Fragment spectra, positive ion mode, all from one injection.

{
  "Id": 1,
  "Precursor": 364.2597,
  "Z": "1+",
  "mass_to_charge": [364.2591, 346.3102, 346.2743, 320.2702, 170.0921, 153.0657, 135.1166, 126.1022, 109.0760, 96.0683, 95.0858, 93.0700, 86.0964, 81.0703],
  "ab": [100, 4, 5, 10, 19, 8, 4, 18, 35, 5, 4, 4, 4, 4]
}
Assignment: Losses from the precursor: CO2 to 320.2702. Formula candidates: C20H34N3O3+ (score 0.60, explains 77%). Top candidate: [M+H]+ of C20H33N3O3. If C20H34N3O3+: peaks explained: 320.2702 C19H34N3O+, 170.0921 C7H12N3O2+, 153.0657 C7H9N2O2+, 135.1166 C10H15+, 126.1022 C6H12N3+, 109.0760 C6H9N2+, 95.0858 C7H11+, 93.0700 C7H9+, 86.0964 C5H12N+, 81.0703 C6H9+. Elutes at 4.8 min.

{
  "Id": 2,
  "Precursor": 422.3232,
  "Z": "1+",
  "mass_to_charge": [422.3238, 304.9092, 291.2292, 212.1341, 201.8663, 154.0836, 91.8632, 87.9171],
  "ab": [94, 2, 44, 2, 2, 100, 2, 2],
  "ann": ["precursor", "", "C17H32NaO2+", "", "", "C6H13NNaO2+", "", ""]
}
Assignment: Tentative composition C23H45NNaO4+. Estimated probability 0.69. Elutes at 5.5 min.
Chance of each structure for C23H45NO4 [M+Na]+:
  8-[4-(dimethylamino)butanoyloxy]heptadecanoic acid, CCCCCCCCCC(CCCCCCC(=O)O)OC(=O)CCCN(C)C: 0.11
  other: 0.89

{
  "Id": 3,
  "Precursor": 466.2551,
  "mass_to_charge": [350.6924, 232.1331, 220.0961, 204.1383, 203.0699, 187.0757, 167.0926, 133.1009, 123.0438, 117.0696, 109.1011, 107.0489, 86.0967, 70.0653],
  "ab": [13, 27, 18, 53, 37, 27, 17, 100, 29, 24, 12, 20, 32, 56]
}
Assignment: Fragments with one fitting formula: 167.0926 C7H11N4O+, 133.1009 C10H13+, 123.0438 C7H7O2+, 117.0696 C9H9+, 109.1011 C8H13+, 107.0489 C7H7O+, 86.0967 C5H12N+, 70.0653 C4H8N+. Commonly read as 86.0967 (leucine or isoleucine immonium), 70.0653 (proline immonium), though other structures fit. Formula candidates: C23H36N3O7+ (score 0.18, explains 92%). Elutes at 4.2 min.

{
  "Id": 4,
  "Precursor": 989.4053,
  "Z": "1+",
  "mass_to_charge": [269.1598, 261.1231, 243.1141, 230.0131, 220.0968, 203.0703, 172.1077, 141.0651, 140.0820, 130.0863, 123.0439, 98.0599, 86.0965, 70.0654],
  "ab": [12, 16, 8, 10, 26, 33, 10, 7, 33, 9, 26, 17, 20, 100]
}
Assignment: Fragments with one fitting formula: 172.1077 C7H14N3O2+, 141.0651 C6H9N2O2+, 140.0820 C6H10N3O+, 130.0863 C6H12NO2+, 123.0439 C7H7O2+, 98.0599 C5H8NO+, 86.0965 C5H12N+, 70.0654 C4H8N+. Commonly read as 86.0965 (leucine or isoleucine immonium), 70.0654 (proline immonium), though other structures fit. Elutes at 4.0 min.

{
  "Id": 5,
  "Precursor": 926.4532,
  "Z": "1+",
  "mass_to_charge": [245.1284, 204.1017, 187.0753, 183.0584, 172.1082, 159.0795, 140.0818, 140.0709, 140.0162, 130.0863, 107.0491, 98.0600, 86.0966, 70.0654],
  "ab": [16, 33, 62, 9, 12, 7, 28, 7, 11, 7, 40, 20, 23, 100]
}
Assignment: Fragments with one fitting formula: 140.0818 C6H10N3O+, 140.0709 C7H10NO2+, 130.0863 C6H12NO2+, 107.0491 C7H7O+, 98.0600 C5H8NO+, 86.0966 C5H12N+, 70.0654 C4H8N+. Commonly read as 86.0966 (leucine or isoleucine immonium), 70.0654 (proline immonium), though other structures fit. Elutes at 3.5 min.

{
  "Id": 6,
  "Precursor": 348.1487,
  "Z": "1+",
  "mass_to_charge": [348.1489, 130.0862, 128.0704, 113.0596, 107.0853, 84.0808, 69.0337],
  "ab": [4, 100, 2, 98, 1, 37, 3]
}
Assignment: Fragments with one fitting formula: 130.0862 C6H12NO2+, 113.0596 C6H9O2+, 84.0808 C5H10N+. Commonly read as 84.0808 (lysine or pipecolate immonium), though other structures fit. Formula candidates: C11H26NO11+ (score 0.27, explains 100%). Elutes at 4.9 min.

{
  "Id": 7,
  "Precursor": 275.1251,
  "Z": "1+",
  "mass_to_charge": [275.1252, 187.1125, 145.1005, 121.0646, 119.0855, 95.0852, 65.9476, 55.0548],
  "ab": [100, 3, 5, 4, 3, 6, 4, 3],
  "ann": ["precursor", "C13H15O+ (CH5NaO3 lost)", "C11H13+", "C8H9O+", "C9H11+", "C7H11+", "", "C4H7+"]
}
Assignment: Tentative composition C14H20NaO4+. Estimated probability 0.71. Elutes at 4.7 min.

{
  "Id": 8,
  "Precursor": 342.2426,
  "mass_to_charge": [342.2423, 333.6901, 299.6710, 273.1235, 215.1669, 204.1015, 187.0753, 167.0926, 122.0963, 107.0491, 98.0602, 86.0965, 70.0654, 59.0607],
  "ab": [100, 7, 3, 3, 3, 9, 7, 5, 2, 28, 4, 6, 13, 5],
  "ann": ["precursor", "", "", "", "", "C12H14NO2+", "C12H11O2+", "", "C8H12N+", "C7H7O+", "C5H8NO+", "C5H12N+", "C4H8N+", ""]
}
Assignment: Ion C22H32NO2+, likely [M+H]+ of C22H31NO2; structure open. Estimated probability 0.78. Elutes at 3.9 min.

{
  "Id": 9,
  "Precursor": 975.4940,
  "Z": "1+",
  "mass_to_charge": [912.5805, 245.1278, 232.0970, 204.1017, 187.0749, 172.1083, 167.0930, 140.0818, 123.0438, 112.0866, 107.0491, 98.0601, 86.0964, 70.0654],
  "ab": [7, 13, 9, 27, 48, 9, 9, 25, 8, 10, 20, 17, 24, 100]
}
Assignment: Fragments with one fitting formula: 140.0818 C6H10N3O+, 123.0438 C7H7O2+, 112.0866 C5H10N3+, 107.0491 C7H7O+, 98.0601 C5H8NO+, 86.0964 C5H12N+, 70.0654 C4H8N+. Commonly read as 86.0964 (leucine or isoleucine immonium), 70.0654 (proline immonium), though other structures fit. Elutes at 3.9 min.

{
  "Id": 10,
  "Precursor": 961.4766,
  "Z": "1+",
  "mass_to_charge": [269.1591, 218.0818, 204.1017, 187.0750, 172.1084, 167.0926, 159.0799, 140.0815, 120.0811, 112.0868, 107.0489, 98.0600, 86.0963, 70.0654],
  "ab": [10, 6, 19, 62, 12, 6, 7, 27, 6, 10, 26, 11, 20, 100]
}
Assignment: Fragments with one fitting formula: 167.0926 C7H11N4O+, 140.0815 C6H10N3O+, 120.0811 C8H10N+, 112.0868 C5H10N3+, 107.0489 C7H7O+, 98.0600 C5H8NO+, 86.0963 C5H12N+, 70.0654 C4H8N+. Commonly read as 86.0963 (leucine or isoleucine immonium), 70.0654 (proline immonium), though other structures fit. Elutes at 3.8 min.

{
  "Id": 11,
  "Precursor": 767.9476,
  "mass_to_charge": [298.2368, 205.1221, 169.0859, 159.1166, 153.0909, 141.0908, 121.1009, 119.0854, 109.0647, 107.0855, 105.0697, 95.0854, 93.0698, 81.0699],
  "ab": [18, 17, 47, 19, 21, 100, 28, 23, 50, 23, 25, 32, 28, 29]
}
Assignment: Fragments with one fitting formula: 159.1166 C12H15+, 141.0908 C8H13O2+, 121.1009 C9H13+, 119.0854 C9H11+, 109.0647 C7H9O+, 107.0855 C8H11+, 105.0697 C8H9+, 95.0854 C7H11+, 93.0698 C7H9+, 81.0699 C6H9+. Elutes at 6.5 min.

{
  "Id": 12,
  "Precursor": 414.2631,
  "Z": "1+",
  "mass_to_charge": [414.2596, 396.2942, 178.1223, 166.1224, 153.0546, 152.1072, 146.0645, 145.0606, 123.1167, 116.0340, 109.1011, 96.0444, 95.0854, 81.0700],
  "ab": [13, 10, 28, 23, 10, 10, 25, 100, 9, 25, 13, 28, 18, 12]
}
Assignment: Fragments with one fitting formula: 166.1224 C10H16NO+, 153.0546 C8H9O3+, 152.1072 C9H14NO+, 145.0606 C5H9N2O3+, 123.1167 C9H15+, 116.0340 C4H6NO3+, 109.1011 C8H13+, 96.0444 C5H6NO+, 95.0854 C7H11+, 81.0700 C6H9+. Elutes at 6.3 min.

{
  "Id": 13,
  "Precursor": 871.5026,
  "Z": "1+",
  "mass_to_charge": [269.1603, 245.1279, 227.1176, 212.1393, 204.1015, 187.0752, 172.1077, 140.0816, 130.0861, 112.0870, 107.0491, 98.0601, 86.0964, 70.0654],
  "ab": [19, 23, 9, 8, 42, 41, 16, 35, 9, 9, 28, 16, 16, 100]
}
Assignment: Fragments with one fitting formula: 172.1077 C7H14N3O2+, 140.0816 C6H10N3O+, 130.0861 C6H12NO2+, 112.0870 C5H10N3+, 107.0491 C7H7O+, 98.0601 C5H8NO+, 86.0964 C5H12N+, 70.0654 C4H8N+. Commonly read as 86.0964 (leucine or isoleucine immonium), 70.0654 (proline immonium), though other structures fit. Elutes at 3.8 min.

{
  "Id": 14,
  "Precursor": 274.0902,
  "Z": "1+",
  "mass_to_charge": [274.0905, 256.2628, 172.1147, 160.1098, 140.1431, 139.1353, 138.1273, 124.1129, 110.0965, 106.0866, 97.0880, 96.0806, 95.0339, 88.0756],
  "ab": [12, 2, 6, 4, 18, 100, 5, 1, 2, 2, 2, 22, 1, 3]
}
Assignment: Fragments with one fitting formula: 96.0806 C6H10N+. Elutes at 5.8 min.

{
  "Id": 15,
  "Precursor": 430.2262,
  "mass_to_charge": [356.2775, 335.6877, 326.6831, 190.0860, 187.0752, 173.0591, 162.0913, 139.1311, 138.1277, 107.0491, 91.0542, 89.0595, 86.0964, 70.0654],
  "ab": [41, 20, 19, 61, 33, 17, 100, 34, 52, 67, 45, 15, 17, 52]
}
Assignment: Fragments with one fitting formula: 138.1277 C9H16N+, 107.0491 C7H7O+, 91.0542 C7H7+, 89.0595 C4H9O2+, 86.0964 C5H12N+, 70.0654 C4H8N+. Commonly read as 91.0542 (benzyl or tropylium), 89.0595 (polyethylene glycol unit), 86.0964 (leucine or isoleucine immonium), though other structures fit. Elutes at 3.8 min.

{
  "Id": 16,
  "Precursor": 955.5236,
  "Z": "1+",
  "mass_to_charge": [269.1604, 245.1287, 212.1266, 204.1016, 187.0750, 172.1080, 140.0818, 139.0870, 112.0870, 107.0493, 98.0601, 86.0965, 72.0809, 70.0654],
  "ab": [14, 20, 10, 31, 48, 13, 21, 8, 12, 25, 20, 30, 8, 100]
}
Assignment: Fragments with one fitting formula: 172.1080 C7H14N3O2+, 140.0818 C6H10N3O+, 139.0870 C7H11N2O+, 112.0870 C5H10N3+, 107.0493 C7H7O+, 98.0601 C5H8NO+, 86.0965 C5H12N+, 72.0809 C4H10N+, 70.0654 C4H8N+. Commonly read as 86.0965 (leucine or isoleucine immonium), 70.0654 (proline immonium), though other structures fit. Elutes at 3.7 min.

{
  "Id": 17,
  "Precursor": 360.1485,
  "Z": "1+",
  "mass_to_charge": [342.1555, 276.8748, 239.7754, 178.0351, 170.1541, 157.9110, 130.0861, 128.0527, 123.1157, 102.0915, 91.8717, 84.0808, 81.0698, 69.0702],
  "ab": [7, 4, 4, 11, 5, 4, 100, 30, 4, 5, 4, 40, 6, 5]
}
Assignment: Fragments with one fitting formula: 170.1541 C10H20NO+, 130.0861 C6H12NO2+, 102.0915 C5H12NO+, 84.0808 C5H10N+, 81.0698 C6H9+, 69.0702 C5H9+. Commonly read as 84.0808 (lysine or pipecolate immonium), though other structures fit. Elutes at 5.3 min.

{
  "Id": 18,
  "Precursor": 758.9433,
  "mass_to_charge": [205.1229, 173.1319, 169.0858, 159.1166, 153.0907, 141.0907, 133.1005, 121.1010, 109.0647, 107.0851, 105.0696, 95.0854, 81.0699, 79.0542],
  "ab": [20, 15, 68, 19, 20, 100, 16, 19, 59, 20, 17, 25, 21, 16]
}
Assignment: Fragments with one fitting formula: 173.1319 C13H17+, 159.1166 C12H15+, 141.0907 C8H13O2+, 133.1005 C10H13+, 121.1010 C9H13+, 109.0647 C7H9O+, 107.0851 C8H11+, 105.0696 C8H9+, 95.0854 C7H11+, 81.0699 C6H9+, 79.0542 C6H7+. Elutes at 6.5 min.

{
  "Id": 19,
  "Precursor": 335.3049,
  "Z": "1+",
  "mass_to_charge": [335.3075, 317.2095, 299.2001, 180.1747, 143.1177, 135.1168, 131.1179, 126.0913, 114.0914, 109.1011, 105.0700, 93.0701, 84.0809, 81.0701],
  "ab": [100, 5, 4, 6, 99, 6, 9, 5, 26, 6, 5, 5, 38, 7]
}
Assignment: Formula candidates: C21H39N2O+ (score 0.57, explains 83%). Top candidate: [M+H]+ of C21H38N2O. If C21H39N2O+: peaks explained: 180.1747 C12H22N+, 143.1177 C7H15N2O+, 135.1168 C10H15+, 131.1179 C6H15N2O+, 126.0913 C7H12NO+, 114.0914 C6H12NO+, 109.1011 C8H13+, 105.0700 C8H9+, 93.0701 C7H9+, 84.0809 C5H10N+, 81.0701 C6H9+. Elutes at 4.6 min.

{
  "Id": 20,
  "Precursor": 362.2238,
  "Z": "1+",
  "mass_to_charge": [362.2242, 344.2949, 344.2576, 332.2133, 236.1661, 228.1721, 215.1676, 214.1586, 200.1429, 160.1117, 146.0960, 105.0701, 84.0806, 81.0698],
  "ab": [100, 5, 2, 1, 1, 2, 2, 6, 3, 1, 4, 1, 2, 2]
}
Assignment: Losses from the precursor: CH2O to 332.2133. Fragments with one fitting formula: 160.1117 C11H14N+, 146.0960 C10H12N+, 105.0701 C8H9+, 84.0806 C5H10N+, 81.0698 C6H9+. Commonly read as 84.0806 (lysine or pipecolate immonium), though other structures fit. Elutes at 4.4 min.

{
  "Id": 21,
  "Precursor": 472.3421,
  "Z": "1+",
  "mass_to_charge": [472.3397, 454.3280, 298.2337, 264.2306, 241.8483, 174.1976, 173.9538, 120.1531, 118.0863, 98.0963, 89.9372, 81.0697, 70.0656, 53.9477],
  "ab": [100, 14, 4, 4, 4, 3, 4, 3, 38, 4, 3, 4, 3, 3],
  "ann": ["precursor", "", "", "", "", "", "", "", "C5H12NO2+", "C6H12N+", "", "C6H9+", "C4H8N+", ""]
}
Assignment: Tentative composition C29H46NO4+. Estimated probability 0.62. Elutes at 4.9 min.

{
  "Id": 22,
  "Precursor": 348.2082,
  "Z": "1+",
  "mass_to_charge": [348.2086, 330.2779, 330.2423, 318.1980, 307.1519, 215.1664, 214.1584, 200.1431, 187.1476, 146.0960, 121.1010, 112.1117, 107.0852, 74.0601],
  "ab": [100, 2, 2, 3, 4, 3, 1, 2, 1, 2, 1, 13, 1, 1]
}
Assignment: Losses from the precursor: CH2O to 318.1980. Fragments with one fitting formula: 146.0960 C10H12N+, 121.1010 C9H13+, 112.1117 C7H14N+, 107.0852 C8H11+, 74.0601 C3H8NO+. Elutes at 4.3 min.

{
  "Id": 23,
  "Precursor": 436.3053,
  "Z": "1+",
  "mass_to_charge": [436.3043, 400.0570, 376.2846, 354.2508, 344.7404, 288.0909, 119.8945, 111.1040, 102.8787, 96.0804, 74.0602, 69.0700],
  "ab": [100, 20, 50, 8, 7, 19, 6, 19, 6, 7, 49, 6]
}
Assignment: Losses from the precursor: C2H4O2 to 376.2846. Fragments with one fitting formula: 96.0804 C6H10N+, 74.0602 C3H8NO+, 69.0700 C5H9+. Elutes at 5.0 min.

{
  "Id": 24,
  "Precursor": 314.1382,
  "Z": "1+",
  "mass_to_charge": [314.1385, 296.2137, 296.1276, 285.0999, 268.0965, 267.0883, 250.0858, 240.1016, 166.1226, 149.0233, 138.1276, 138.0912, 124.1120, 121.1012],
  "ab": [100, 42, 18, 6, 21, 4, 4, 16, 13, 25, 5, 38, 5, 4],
  "ann": ["precursor", "", "C18H18NO3+ (H2O lost)", "C16H15NO4+•", "C16H14NO3+ (C2H6O lost)", "", "C16H12NO2+ (C2H8O2 lost)", "C15H14NO2+ (C3H6O2 lost)", "C10H16NO+", "C8H5O3+", "", "C8H12NO+", "C8H14N+", "C9H13+"]
}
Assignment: The ion is C18H20NO4+. Class: Benzene and substituted derivatives. Estimated probability 1.00. Elutes at 5.4 min.

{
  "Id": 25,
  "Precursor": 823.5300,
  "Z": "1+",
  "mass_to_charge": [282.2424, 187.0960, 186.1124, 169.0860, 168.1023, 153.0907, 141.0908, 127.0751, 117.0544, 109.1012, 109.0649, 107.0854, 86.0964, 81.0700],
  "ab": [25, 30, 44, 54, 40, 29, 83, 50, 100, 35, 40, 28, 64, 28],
  "ann": ["C17H32NO2+", "C9H15O4+", "C9H16NO3+", "C9H13O3+", "C9H14NO2+", "C9H13O2+", "C8H13O2+", "C7H11O2+", "C5H9O3+", "C8H13+", "C7H9O+", "C8H11+", "C5H12N+", "C6H9+"]
}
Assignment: Tentative composition C44H75N2O12+. Estimated probability 0.53. Elutes at 4.6 min.

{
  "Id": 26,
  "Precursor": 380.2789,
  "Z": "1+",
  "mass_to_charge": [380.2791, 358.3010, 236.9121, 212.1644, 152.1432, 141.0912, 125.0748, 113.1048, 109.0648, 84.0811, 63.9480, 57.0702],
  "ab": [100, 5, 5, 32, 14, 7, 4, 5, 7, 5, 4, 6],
  "ann": ["precursor", "", "", "C12H22NO2+", "C10H18N+", "C8H13O2+", "", "", "C7H9O+", "C5H10N+", "", "C4H9+"]
}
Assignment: Ion C22H38NO4+, likely [M+H]+ of C22H37NO4; structure open. Estimated probability 0.70. Elutes at 4.5 min.
Chance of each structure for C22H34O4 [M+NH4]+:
  Diheptyl phthalate, CCCCCCCOC(=O)c1ccccc1C(=O)OCCCCCCC: 0.12
  other: 0.88

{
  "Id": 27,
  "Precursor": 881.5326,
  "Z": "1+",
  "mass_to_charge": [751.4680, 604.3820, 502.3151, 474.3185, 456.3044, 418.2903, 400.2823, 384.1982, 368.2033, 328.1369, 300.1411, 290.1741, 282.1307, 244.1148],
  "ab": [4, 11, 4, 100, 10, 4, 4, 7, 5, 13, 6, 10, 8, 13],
  "ann": ["", "", "", "C26H45NNaO5+", "", "", "C23H39NNaO3+", "C17H31NNaO7+", "C17H31NNaO6+", "C13H23NNaO7+", "C12H23NNaO6+", "C17H24NO3+", "C12H21NNaO5+", "C9H19NNaO5+"]
}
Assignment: Tentative composition C44H78N2NaO14+. This ion alone may not settle the call. Estimated probability 0.64. Elutes at 4.5 min.

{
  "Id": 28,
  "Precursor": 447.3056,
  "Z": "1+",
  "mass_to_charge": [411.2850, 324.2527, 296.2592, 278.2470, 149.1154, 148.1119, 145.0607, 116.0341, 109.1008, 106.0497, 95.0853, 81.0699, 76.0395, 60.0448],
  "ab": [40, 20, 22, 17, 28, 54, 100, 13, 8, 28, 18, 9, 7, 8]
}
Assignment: Losses from the precursor: 2 H2O to 411.2850. Formula candidates: C22H43N2O7+ (score 0.54, explains 90%). If C22H43N2O7+: assigned ions: 411.2850 C22H39N2O5+, 324.2527 C19H34NO3+, 296.2592 C18H34NO2+, 278.2470 C18H32NO+, 148.1119 C10H14N+, 145.0607 C5H9N2O3+, 116.0341 C4H6NO3+, 109.1008 C8H13+, 106.0497 C3H8NO3+, 95.0853 C7H11+, 81.0699 C6H9+, 76.0395 C2H6NO2+, 60.0448 C2H6NO+. Elutes at 4.8 min.

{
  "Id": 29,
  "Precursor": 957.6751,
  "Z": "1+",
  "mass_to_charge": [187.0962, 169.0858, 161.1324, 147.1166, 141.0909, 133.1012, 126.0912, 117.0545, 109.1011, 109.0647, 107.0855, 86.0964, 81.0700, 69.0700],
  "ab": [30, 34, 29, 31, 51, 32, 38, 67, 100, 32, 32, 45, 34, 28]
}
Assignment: Fragments with one fitting formula: 161.1324 C12H17+, 147.1166 C11H15+, 141.0909 C8H13O2+, 133.1012 C10H13+, 126.0912 C7H12NO+, 117.0545 C5H9O3+, 109.1011 C8H13+, 109.0647 C7H9O+, 107.0855 C8H11+, 86.0964 C5H12N+, 81.0700 C6H9+, 69.0700 C5H9+. Commonly read as 86.0964 (leucine or isoleucine immonium), though other structures fit. Elutes at 6.0 min.

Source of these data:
Source given for the study: environmental samples
Acquired on: Q Exactive
Method: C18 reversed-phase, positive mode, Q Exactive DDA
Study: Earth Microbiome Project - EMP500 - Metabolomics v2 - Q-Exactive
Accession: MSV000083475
